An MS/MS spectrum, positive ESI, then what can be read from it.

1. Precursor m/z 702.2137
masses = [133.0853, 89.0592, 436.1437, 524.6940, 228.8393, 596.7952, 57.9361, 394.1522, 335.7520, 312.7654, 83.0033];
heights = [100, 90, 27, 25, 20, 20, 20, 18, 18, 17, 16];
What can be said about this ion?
Reads as siloxane background ion. This scan alone may not settle the call. (p = 0.93). Eluted at 11.3 min.

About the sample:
Source given for the study: environmental samples
Acquired on: LTQ Orbitrap Elite
Sample: site: Imperial Beach; latitude and longitude as deposited: 32.58 N, 117.13 W; method: LC-MS/MS positive mode, LTQ Orbitrap Elite; extract: PPL solid-phase extraction; material: seawater or river water; setting: surf zone
Title: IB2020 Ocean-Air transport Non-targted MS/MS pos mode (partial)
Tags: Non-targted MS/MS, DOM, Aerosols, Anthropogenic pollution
